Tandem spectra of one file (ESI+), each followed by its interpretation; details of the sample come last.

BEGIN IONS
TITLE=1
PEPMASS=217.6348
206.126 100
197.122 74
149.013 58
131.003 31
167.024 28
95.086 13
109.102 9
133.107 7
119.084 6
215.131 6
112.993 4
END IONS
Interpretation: No confident formula. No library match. Elutes at 551 s.

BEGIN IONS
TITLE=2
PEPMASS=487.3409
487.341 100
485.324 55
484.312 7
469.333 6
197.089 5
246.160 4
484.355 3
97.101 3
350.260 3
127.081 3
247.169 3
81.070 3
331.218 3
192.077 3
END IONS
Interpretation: Precursor loses H2O to 469.333. Ion formula probably C30H47O5+. A better scan would help confirm this. Elutes at 573 s.

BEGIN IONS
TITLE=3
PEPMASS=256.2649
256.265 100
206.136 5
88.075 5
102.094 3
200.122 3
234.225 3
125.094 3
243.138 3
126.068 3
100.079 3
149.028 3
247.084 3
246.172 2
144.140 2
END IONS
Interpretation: Ion formula probably C16H34NO+. A better scan would help confirm this. Elutes at 563 s.

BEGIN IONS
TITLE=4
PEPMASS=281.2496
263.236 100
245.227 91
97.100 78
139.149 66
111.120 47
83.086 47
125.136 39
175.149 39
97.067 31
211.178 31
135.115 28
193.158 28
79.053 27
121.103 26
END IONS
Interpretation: Small ions: 139.149 C10H19+, 121.103 C9H13+, 83.086 C6H11+. No confident formula. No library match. Elutes at 588 s.

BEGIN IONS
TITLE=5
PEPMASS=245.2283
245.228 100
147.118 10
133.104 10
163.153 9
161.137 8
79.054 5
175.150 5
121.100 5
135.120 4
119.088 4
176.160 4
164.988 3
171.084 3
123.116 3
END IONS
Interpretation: Ion formula probably C18H29+. A better scan would help confirm this. Elutes at 550 s.

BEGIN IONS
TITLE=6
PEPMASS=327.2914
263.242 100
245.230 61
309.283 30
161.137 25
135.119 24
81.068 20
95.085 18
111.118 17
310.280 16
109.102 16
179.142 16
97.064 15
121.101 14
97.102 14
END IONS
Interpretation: Precursor loses H2O to 309.283. Ion formula C20H39O3+; adduct and structure open. A better scan would help confirm this. Much of the strong signal is not assigned to this ion. Elutes at 595 s.

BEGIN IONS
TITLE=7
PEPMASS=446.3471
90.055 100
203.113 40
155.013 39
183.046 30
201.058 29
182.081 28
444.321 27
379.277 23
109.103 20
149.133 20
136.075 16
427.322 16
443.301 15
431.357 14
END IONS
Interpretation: Ion formula probably C24H48NO6+. A better scan would help confirm this. Elutes at 600 s.

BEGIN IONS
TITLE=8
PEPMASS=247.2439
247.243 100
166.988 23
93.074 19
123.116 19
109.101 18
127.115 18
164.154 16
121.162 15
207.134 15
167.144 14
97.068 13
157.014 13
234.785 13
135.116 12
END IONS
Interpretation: Ion formula C18H31+; adduct and structure open. A better scan would help confirm this. Elutes at 595 s.

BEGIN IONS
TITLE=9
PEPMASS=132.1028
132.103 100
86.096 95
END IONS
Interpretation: [M+H]+ of C6H13NO2; a weak lead is Leucine, CC(C)CC(N)C(=O)O or something close to it. Estimated probability 0.60. Elutes at 593 s.
Candidates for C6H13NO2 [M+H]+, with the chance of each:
Leucine, CC(C)CC(N)C(=O)O (60%)
Isoleucine, CCC(C)C(N)C(=O)O (9%)
not listed (31%)

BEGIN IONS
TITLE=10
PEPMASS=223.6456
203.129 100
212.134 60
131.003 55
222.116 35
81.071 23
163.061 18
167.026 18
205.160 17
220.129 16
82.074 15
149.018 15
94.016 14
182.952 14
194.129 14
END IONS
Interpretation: No confident formula. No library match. Elutes at 578 s.

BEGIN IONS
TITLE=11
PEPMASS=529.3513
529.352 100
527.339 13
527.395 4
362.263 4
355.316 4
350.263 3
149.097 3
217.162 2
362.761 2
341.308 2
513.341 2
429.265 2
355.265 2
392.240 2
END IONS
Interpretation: Ion formula probably C30H50NaO6+. A better scan would help confirm this. Elutes at 572 s.

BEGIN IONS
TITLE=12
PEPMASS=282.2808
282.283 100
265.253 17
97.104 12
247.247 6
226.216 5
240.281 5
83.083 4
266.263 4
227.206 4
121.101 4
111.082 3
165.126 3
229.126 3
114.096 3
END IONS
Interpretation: Precursor loses NH3 to 265.253. Likely the lipid FA 18:1 amide (C18H35NO, [M+H]+). Elutes at 578 s.

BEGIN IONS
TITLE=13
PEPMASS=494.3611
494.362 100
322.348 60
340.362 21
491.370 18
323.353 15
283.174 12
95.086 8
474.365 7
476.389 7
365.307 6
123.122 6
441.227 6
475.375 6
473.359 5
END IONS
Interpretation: Likely the lipid LPE O-20:1 (C25H52NO6P, [M+H]+). Estimated probability 0.75. Elutes at 580 s.

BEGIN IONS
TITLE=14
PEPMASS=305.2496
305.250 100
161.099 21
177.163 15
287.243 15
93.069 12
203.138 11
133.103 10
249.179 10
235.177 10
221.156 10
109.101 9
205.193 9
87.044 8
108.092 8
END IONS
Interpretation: Ion formula probably C20H33O2+. Elutes at 585 s.

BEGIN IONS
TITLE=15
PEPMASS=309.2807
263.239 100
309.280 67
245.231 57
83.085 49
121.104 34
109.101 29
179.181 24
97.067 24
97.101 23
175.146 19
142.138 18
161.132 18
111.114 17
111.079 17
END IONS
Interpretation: Precursor loses C2H6O to 263.239. A weak lead: FA 18:2 ethyl ester, C20H36O2, [M+H]+. Elutes at 589 s.

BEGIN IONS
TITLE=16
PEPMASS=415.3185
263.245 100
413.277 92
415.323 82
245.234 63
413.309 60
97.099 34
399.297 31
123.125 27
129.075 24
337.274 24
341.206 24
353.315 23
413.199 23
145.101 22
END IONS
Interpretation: Precursor loses C6H6 to 337.274. Ion formula probably C27H43O3+. A better scan would help confirm this. Much of the strong signal is not assigned to this ion. Elutes at 555 s.

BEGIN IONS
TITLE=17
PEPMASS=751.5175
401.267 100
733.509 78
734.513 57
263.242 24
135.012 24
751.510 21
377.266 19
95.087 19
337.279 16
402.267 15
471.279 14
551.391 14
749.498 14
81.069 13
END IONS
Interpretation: Precursor loses H2O to 733.509. Small ions: 95.087 C7H11+. No confident formula. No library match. Elutes at 556 s.

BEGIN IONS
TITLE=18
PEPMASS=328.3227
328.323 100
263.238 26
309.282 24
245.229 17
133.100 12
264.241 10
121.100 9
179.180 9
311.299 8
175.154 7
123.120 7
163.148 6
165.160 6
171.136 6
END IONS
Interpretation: Precursor loses NH3 to 311.299. Ion formula probably C20H42NO2+. Elutes at 597 s.

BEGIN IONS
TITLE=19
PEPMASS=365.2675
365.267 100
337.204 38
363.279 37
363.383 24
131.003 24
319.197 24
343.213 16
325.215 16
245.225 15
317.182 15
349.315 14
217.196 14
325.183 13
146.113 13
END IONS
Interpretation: Ion formula C20H38NaO4+; adduct and structure open. Another ion of the same compound would help confirm this. Much of the strong signal is not assigned to this ion. Elutes at 561 s.

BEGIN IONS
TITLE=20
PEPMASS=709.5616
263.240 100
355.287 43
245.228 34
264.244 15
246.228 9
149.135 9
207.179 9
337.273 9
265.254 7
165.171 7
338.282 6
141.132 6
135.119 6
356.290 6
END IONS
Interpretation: Ion formula probably C42H77O8+. Estimated probability 0.85. Elutes at 555 s.
Candidates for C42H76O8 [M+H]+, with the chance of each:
CCCCCC=CCC=CCCCCCCCC(=O)OCC(COC(=O)CCC(OCCCCCCCC)OCCCCCCCC)OC=O (10%)
not listed (90%)

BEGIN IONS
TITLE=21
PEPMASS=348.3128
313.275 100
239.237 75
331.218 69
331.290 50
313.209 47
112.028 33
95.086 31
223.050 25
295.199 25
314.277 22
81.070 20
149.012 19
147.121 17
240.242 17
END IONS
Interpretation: Precursor loses H2O + NH3 to 313.275. Ion formula C19H42NO4+; adduct and structure open. A better scan would help confirm this. Much of the strong signal is not assigned to this ion. Elutes at 577 s.

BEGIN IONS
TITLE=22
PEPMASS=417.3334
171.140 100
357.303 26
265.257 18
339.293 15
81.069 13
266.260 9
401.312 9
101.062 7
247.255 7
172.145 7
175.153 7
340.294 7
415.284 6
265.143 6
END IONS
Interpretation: Formula candidates: C22H45N2O5+ (score 0.29, explains 61%). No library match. Elutes at 596 s.

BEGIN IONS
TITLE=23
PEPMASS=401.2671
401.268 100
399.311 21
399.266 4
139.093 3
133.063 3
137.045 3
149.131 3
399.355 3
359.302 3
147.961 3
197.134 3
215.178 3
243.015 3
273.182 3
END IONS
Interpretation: Ion formula probably C23H38NaO4+. A better scan would help confirm this. Elutes at 554 s.

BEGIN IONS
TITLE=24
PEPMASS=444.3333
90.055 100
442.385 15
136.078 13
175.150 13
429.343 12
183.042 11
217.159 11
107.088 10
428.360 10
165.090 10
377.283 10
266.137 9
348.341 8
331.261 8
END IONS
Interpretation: Small ions: 90.055 C3H8NO2+. No confident formula. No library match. Elutes at 556 s.

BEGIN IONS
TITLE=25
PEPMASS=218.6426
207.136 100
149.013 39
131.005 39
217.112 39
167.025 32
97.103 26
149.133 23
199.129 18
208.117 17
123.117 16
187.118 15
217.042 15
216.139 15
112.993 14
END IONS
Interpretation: No confident formula. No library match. Elutes at 584 s.

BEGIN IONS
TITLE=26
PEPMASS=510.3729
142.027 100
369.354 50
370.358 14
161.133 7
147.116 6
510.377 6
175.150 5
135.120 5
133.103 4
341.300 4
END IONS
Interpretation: Precursor loses C2H8NO4P to 369.354. Likely CC(C)CCCC(C)C1CCC2C3CC=C4CC(OP(=O)(O)OCCN)CCC4(C)C3CCC12C or a close isomer (C29H52NO4P, [M+H]+). Class: Steroids and steroid derivatives. Estimated probability 0.75. Elutes at 553 s.
Candidates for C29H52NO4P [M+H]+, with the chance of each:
CC(C)CCCC(C)C1CCC2C3CC=C4CC(OP(=O)(O)OCCN)CCC4(C)C3CCC12C (35%)
not listed (65%)

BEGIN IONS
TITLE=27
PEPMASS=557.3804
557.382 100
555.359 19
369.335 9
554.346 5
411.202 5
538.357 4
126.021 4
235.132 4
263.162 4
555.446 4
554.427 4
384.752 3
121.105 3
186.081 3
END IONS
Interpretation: Ion formula probably C32H54NaO6+. A better scan would help confirm this. Elutes at 561 s.

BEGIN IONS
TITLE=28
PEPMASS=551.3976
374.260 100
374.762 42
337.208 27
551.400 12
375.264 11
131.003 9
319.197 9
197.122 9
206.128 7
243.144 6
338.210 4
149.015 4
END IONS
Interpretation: Ion formula probably C31H56N2O4P+. Another ion of the same compound would help confirm this. Estimated probability 0.81. Elutes at 551 s.

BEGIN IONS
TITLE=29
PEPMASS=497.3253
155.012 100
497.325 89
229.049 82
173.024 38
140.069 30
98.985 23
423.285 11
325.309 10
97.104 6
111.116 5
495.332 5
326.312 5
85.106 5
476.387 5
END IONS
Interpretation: Likely the lipid LPG O-18:1 (C24H49O8P, [M+H]+). Estimated probability 0.87. Elutes at 556 s.

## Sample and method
Source: Mus musculus
Mass spectrometer: maXis
Extract: ethanol-water (9:1)
Genotype: Cd8a knockout
Strain: C57Bl/6
Antibiotics: none
Time: 11 months
Health: NASH, HCC, CD8KO
Method: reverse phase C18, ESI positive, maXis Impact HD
Treatment: high-fat diet
Material: feces
Project: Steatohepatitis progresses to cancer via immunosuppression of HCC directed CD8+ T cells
